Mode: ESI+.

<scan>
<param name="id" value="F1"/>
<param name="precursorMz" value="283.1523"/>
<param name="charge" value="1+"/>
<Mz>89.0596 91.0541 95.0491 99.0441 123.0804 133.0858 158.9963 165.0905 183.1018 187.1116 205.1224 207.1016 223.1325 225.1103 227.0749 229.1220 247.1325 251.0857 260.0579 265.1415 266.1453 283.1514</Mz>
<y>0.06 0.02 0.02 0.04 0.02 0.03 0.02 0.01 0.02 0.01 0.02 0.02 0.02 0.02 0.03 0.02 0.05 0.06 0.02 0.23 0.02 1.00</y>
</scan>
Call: Mass differences fit H2O to 265.1415. By mass alone: 133.0858 C6H13O3+, 123.0804 C8H11O+, 99.0441 C5H7O2+, 95.0491 C6H7O+, 91.0541 C7H7+, 89.0596 C4H9O2+. Possible markers: 89.0596 (polyethylene glycol unit). Ranked ion formulas (unconfirmed): C13H24NaO5+, score 0.17. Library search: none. RT 165 s.

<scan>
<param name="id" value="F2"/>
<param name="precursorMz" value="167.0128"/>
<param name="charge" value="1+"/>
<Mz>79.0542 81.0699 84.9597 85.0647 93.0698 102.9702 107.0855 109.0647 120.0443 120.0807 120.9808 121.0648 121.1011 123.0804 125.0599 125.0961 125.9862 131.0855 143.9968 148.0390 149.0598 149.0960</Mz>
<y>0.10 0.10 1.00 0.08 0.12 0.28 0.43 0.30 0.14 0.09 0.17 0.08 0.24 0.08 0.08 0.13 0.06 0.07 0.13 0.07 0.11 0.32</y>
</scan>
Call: Probably not a sample metabolite as such: calcium adduct ion, CaC5H7N2O2+. RT 166 s.

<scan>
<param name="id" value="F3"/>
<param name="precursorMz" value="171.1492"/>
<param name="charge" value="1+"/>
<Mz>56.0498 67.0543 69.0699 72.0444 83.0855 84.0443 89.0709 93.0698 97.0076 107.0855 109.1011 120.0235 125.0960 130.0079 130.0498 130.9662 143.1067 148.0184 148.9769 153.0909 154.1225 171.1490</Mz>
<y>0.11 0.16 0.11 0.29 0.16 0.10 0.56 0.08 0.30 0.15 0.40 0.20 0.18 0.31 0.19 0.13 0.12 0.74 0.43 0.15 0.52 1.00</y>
<annotation>"C3H6N+ (C6H13NO lost)" "C5H7+ (C4H12N2O lost)" "C5H9+ (C4H10N2O lost)" "C3H6NO+ (C6H13N lost)" "C6H11+ (C3H8N2O lost)" "C4H6NO+ (C5H13N lost)" "C3H9N2O+ (C6H10 lost)" "C7H9+ (C2H10N2O lost)" "" "C8H11+ (CH8N2O lost)" "C8H13+ (CH6N2O lost)" "" "C8H13O+ (CH6N2 lost)" "" "" "" "" "" "" "" "C9H16NO+ (NH3 lost)" "precursor"</annotation>
</scan>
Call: Likely formula C9H18N2O ([M+H]+, ion C9H19N2O+). This scan alone may not settle the call. RT 168 s.
Ranked candidates for C9H20N2O2 [M+H-H2O]+: 7,8-diaminononanoic acid, CC(N)C(N)CCCCCC(=O)O: 0.15; not listed: 0.85

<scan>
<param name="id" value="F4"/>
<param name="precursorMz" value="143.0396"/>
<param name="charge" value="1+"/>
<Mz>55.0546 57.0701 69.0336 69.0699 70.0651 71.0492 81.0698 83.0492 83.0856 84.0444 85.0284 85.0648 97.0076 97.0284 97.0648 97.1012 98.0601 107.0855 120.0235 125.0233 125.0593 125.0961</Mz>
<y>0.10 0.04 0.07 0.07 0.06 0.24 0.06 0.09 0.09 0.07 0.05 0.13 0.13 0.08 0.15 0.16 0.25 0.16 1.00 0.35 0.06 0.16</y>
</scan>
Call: By mass alone: 98.0601 C5H8NO+, 97.0648 C6H9O+, 84.0444 C4H6NO+, 83.0492 C5H7O+, 81.0698 C6H9+, 71.0492 C4H7O+, 70.0651 C4H8N+, 69.0699 C5H9+, 69.0336 C4H5O+. Formula: undetermined. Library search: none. RT 169 s.

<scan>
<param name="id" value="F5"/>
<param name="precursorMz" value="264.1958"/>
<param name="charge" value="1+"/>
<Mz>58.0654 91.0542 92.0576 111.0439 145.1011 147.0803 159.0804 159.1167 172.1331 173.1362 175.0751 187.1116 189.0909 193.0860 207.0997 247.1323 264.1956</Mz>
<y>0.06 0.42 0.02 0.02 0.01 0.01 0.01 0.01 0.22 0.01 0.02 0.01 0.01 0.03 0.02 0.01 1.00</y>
<annotation>"C3H8N+" "C7H7+ (C9H19NO2 lost)" "" "C6H7O2+ (C10H19N lost)" "" "" "" "" "C9H18NO2+ (C7H8 lost)" "" "" "" "" "" "" "" "precursor"</annotation>
</scan>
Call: Likely formula C16H26NO2 ([M]+, ion C16H26NO2+). RT 169 s.
Ranked candidates for C16H26NO2 [M]+: C[N+](C)(CCCCCCC(=O)O)Cc1ccccc1 (in silico): 0.09; CCCCOC(=O)CC[N+](C)(C)Cc1ccccc1 (in silico): 0.06; not listed: 0.85

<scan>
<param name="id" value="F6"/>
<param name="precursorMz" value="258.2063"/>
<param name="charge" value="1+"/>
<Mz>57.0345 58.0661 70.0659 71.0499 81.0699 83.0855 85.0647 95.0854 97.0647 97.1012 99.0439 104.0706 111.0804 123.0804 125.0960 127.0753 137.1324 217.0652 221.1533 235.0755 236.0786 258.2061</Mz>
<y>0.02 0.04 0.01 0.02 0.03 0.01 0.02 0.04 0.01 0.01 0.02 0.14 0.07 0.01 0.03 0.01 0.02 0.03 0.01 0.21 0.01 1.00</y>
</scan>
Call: Best ion formula, uncertain: C14H28NO3+. RT 169 s.

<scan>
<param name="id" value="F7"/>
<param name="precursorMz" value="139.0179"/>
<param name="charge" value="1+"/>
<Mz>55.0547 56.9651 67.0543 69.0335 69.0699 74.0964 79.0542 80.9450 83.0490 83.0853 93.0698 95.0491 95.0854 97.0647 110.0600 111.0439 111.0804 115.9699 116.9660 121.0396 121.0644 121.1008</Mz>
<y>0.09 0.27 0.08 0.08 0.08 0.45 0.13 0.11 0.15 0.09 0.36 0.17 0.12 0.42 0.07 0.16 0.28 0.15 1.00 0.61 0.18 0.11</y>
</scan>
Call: By mass alone: 55.0547 C4H7+. Formula: undetermined. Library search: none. RT 174 s.

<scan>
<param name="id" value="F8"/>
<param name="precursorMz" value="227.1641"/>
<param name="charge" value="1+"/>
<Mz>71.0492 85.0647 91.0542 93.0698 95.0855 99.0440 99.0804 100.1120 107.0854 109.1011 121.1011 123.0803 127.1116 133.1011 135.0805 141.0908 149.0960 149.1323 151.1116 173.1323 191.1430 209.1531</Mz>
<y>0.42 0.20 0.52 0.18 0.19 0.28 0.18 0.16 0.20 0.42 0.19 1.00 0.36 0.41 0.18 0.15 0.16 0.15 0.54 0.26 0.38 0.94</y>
<annotation>"C4H7O+ (C9H16O2 lost)" "C5H9O+ (C8H14O2 lost)" "C7H7+ (C6H16O3 lost)" "C7H9+ (C6H14O3 lost)" "C7H11+ (C6H12O3 lost)" "C5H7O2+ (C8H16O lost)" "C6H11O+ (C7H12O2 lost)" "" "C8H11+ (C5H12O3 lost)" "C8H13+ (C5H10O3 lost)" "C9H13+ (C4H10O3 lost)" "C8H11O+ (C5H12O2 lost)" "C8H15O+ (C5H8O2 lost)" "C10H13+ (C3H10O3 lost)" "" "C8H13O2+ (C5H10O lost)" "C10H13O+ (C3H10O2 lost)" "C11H17+ (C2H6O3 lost)" "C10H15O+ (C3H8O2 lost)" "C13H17+ (3 H2O lost)" "C13H19O+ (2 H2O lost)" "C13H21O2+ (H2O lost)"</annotation>
</scan>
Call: Likely formula C13H22O3 ([M+H]+, ion C13H23O3+). RT 175 s.
Ranked candidates for C13H22O3 [M+H]+: 6,6-dimethyl-2,5,10-undecanetrione, CC(=O)CCCC(C)(C)C(=O)CCC(C)=O: 0.16; not listed: 0.84

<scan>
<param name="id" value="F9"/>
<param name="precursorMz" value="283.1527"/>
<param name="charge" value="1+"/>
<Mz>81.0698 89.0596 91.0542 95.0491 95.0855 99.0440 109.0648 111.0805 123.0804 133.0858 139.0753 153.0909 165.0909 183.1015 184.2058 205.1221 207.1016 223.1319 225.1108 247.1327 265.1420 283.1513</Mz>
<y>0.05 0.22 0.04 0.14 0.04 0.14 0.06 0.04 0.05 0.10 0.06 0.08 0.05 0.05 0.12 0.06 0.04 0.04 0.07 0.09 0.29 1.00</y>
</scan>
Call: Mass differences fit H2O to 265.1420, 2 H2O to 247.1327, C2H4O2 to 223.1319. By mass alone: 133.0858 C6H13O3+, 123.0804 C8H11O+, 111.0805 C7H11O+, 109.0648 C7H9O+, 99.0440 C5H7O2+, 95.0855 C7H11+, 95.0491 C6H7O+, 91.0542 C7H7+, 89.0596 C4H9O2+, 81.0698 C6H9+. Possible markers: 133.0858 (polyethylene glycol unit), 89.0596 (polyethylene glycol unit). Formula: undetermined. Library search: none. RT 176 s.

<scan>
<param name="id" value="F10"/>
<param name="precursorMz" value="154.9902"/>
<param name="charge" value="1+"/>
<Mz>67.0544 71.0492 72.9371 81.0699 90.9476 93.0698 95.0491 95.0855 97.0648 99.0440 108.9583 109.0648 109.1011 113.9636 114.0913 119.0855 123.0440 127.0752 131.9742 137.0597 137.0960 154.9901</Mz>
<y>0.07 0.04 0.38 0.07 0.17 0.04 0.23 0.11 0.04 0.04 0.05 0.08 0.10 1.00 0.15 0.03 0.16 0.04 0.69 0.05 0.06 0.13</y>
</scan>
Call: Probably not a sample metabolite as such: iron adduct ion, FeC4H7N2O+. RT 177 s.

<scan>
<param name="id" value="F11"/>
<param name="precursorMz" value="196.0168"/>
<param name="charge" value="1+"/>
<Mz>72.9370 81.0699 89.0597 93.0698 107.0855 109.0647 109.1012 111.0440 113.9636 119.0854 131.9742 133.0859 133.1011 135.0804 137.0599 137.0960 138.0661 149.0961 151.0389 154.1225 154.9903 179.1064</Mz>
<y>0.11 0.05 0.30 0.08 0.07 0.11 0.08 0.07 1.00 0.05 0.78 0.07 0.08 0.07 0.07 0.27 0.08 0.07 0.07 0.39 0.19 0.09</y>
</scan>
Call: Probably not a sample metabolite as such: iron adduct ion, FeC6H10N3O+. RT 178 s.

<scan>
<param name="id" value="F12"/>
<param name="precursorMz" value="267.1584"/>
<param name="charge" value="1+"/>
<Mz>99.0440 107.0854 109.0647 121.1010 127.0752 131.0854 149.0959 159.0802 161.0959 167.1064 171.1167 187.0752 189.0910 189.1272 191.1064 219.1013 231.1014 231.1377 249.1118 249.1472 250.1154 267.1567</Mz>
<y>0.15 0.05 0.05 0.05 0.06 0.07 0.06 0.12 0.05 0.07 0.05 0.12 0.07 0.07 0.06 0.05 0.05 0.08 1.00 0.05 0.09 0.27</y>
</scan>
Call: Best ion formula, uncertain: C15H23O4+. This scan alone may not settle the call. Some main peaks are unassigned, so the spectrum may be mixed. RT 188 s.

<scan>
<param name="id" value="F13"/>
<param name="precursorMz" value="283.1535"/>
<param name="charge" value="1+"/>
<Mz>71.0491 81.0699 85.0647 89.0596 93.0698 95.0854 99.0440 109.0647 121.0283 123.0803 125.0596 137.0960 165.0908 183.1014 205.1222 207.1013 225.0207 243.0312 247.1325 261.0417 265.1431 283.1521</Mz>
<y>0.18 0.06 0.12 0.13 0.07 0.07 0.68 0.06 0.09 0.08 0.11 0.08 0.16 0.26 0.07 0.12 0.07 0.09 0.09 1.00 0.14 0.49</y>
<annotation>"C4H7O+" "C6H9+" "C5H9O+ (C10H14O4 lost)" "C4H9O2+ (C11H14O3 lost)" "C7H9+ (C8H14O5 lost)" "C7H11+ (C8H12O5 lost)" "C5H7O2+ (C10H16O3 lost)" "C7H9O+ (C8H14O4 lost)" "C7H5O2+ (C8H18O3 lost)" "C8H11O+ (C7H12O4 lost)" "C7H9O2+ (C8H14O3 lost)" "C9H13O+ (C6H10O4 lost)" "C10H13O2+ (C5H10O3 lost)" "C10H15O3+ (C5H8O2 lost)" "C13H17O2+ (C2H6O3 lost)" "C12H15O3+ (C3H8O2 lost)" "" "" "C15H19O3+ (2 H2O lost)" "" "C15H21O4+ (H2O lost)" "precursor"</annotation>
</scan>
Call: Likely formula C15H22O5 ([M+H]+, ion C15H23O5+). This scan alone may not settle the call. RT 206 s.
Ranked candidates for C15H22O5 [M+H]+: artemisinin, CC1CCC2C(C)C(=O)OC3OC4(C)CCC1C32OO4: 0.30; CC1CCC2C(C)(C=O)OC3OC4(C)CCC1C32OO4: 0.06; CC1CCC2C(C)C(=O)OC23C2OOC(C)(CCC13)O2: 0.06; CC1C(=O)OC2OC3(C)CCC4(C)CCCC1C24OO3: 0.06; CC1CCC2CC(=O)OC3(C)OC4(C)CCC1C23OO4: 0.05; not listed: 0.47

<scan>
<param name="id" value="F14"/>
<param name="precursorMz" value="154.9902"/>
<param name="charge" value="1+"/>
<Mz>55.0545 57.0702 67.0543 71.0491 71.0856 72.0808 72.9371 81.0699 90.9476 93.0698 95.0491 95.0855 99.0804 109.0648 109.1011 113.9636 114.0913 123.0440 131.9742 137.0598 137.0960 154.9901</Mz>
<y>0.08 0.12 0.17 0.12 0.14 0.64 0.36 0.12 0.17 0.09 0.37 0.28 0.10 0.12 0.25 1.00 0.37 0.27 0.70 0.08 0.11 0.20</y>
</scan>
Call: Probably not a sample metabolite as such: iron adduct ion, FeC4H7N2O+. This scan alone may not settle the call. RT 214 s.

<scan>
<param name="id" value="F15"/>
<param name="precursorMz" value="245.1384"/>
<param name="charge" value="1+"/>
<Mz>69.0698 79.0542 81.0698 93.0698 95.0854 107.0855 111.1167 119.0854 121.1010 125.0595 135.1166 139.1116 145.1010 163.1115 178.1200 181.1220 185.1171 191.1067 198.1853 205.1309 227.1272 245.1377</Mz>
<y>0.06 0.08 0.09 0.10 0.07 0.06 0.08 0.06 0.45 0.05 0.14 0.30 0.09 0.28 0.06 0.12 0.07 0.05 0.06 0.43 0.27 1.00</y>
<annotation>"C5H9+ (C7H12O5 lost)" "C6H7+ (C6H14O5 lost)" "C6H9+ (C6H12O5 lost)" "C7H9+ (C5H12O5 lost)" "C7H11+ (C5H10O5 lost)" "C8H11+ (C4H10O5 lost)" "C8H15+ (C4H6O5 lost)" "C9H11+ (C3H10O5 lost)" "C9H13+ (C3H8O5 lost)" "C7H9O2+ (C5H12O3 lost)" "C10H15+ (C2H6O5 lost)" "C9H15O+ (C3H6O4 lost)" "C11H13+ (CH8O5 lost)" "C11H15O+ (CH6O4 lost)" "" "C11H17O2+ (CH2O2 + H2O lost)" "C10H17O3+ (C2H4O2 lost)" "C12H15O2+ (3 H2O lost)" "" "" "C12H19O4+ (H2O lost)" "precursor"</annotation>
</scan>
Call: Likely formula C12H20O5 ([M+H]+, ion C12H21O5+). RT 214 s.

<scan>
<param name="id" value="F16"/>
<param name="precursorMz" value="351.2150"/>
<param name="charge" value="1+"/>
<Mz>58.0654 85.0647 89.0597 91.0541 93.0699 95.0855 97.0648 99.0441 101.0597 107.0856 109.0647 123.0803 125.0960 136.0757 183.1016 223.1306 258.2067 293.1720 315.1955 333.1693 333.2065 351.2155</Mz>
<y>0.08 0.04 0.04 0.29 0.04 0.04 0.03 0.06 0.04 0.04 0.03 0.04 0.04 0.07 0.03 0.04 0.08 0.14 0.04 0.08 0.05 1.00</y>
<annotation>"" "C5H9O+" "" "C7H7+" "C7H9+" "C7H11+" "C6H9O+" "C5H7O2+" "C5H9O2+" "C8H11+" "C7H9O+" "C8H11O+" "C8H13O+" "" "C10H15O3+ (C8H17NaO2 lost)" "C11H20NaO3+ (C7H12O2 lost)" "" "C15H26NaO4+ (C3H6O lost)" "" "" "" "precursor"</annotation>
</scan>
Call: Likely formula C18H32O5 ([M+Na]+, ion C18H32NaO5+). This scan alone may not settle the call. RT 215 s.

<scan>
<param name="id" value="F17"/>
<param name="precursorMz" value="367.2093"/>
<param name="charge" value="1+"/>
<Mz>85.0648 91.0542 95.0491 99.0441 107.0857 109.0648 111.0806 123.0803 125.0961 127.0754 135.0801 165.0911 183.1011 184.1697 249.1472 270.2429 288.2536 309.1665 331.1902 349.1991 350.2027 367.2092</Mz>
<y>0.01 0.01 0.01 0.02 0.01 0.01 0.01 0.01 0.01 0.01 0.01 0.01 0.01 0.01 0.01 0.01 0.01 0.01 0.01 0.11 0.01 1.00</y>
<annotation>"C5H9O+" "C7H7+" "C6H7O+" "C5H7O2+" "C8H11+" "C7H9O+" "C7H11O+" "C8H11O+" "C8H13O+" "C7H11O2+" "C9H11O+" "C10H13O2+" "C10H15O3+ (C8H17NaO3 lost)" "" "" "" "" "C15H26NaO5+ (C3H6O lost)" "" "C18H30NaO5+ (H2O lost)" "" "precursor"</annotation>
</scan>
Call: Best ion formula, uncertain: C18H32NaO6+. RT 218 s.

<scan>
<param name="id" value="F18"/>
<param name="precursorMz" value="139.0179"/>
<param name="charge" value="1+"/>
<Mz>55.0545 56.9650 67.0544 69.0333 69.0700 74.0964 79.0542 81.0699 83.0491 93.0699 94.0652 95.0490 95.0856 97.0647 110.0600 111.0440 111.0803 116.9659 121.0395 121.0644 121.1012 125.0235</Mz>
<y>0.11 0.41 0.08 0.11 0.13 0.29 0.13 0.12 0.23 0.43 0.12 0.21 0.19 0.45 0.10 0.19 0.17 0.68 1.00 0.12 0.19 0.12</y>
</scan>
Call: Formula: undetermined. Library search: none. RT 224 s.

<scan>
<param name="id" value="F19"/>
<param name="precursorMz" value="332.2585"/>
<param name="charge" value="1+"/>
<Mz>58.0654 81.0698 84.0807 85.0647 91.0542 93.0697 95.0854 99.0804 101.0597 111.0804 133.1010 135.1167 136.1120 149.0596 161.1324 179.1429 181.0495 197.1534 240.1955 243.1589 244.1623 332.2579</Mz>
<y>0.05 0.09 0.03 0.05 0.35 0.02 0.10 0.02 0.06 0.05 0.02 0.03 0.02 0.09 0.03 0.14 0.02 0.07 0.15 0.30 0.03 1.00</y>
<annotation>"C3H8N+" "C6H9+" "C5H10N+" "C5H9O+" "C7H7+" "C7H9+" "C7H11+" "C6H11O+" "C5H9O2+" "C7H11O+" "C10H13+ (C11H21NO2 lost)" "C10H15+ (C11H19NO2 lost)" "C9H14N+ (C12H20O2 lost)" "C9H9O2+ (C12H25N lost)" "C12H17+ (C9H17NO2 lost)" "C12H19O+ (C9H15NO lost)" "" "C12H21O2+ (C9H13N lost)" "C14H26NO2+ (C7H8 lost)" "" "" "precursor"</annotation>
</scan>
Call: Best ion formula, uncertain: C21H34NO2+. RT 224 s.

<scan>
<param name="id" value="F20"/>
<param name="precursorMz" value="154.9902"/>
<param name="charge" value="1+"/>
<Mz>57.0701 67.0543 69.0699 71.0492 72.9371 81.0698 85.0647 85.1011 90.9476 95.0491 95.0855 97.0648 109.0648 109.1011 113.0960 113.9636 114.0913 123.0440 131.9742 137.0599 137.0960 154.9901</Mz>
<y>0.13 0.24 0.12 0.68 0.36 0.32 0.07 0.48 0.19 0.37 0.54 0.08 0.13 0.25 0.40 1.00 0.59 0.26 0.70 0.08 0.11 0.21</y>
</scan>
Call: Probably not a sample metabolite as such: iron adduct ion, FeC4H7N2O+. This scan alone may not settle the call. RT 224 s.

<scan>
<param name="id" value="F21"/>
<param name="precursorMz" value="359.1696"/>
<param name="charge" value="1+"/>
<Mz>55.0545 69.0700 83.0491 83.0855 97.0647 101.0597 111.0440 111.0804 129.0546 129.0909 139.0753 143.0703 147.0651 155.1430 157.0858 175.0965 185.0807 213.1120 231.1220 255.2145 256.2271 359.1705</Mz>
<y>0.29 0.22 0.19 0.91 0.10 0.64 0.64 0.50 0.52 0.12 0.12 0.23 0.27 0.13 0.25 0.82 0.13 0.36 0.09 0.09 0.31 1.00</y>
<annotation>"C4H7+" "C5H9+" "C5H7O+" "C6H11+" "C6H9O+" "C5H9O2+" "C6H7O2+" "C7H11O+" "C6H9O3+" "C7H13O2+" "C8H11O2+" "C7H11O3+" "C6H11O4+" "C10H19O+" "C8H13O3+" "C8H15O4+ (C9H12O4 lost)" "C9H13O4+ (C8H14O4 lost)" "C11H17O4+ (C6H10O4 lost)" "C11H19O5+ (C6H8O3 lost)" "" "" "precursor"</annotation>
</scan>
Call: Best ion formula, uncertain: C17H27O8+. RT 228 s.

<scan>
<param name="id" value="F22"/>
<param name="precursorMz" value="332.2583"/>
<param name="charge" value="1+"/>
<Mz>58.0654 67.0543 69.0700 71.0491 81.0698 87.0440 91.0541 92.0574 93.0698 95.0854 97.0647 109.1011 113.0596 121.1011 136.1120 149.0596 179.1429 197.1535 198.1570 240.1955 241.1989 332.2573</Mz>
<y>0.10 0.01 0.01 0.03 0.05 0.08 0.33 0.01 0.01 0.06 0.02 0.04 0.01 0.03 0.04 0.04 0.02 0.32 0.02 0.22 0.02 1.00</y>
<annotation>"C3H8N+" "C5H7+" "" "C4H7O+" "C6H9+" "C4H7O2+" "C7H7+" "" "C7H9+" "C7H11+" "C6H9O+" "C8H13+" "C6H9O2+" "C9H13+" "C9H14N+ (C12H20O2 lost)" "C9H9O2+ (C12H25N lost)" "C12H19O+ (C9H15NO lost)" "C12H21O2+ (C9H13N lost)" "" "C14H26NO2+ (C7H8 lost)" "" "precursor"</annotation>
</scan>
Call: Best ion formula, uncertain: C21H34NO2+. RT 234 s.

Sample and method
Source given for the study: built environment
Acquired on: Q Exactive
Preparation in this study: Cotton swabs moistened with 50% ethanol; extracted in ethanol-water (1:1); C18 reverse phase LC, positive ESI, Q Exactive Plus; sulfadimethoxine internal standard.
Setting: research building
Extract: 50% ethanol
Method: C18 positive ESI Q Exactive Plus
Material: plastic surface swab
Surface location: water_fountain
Project: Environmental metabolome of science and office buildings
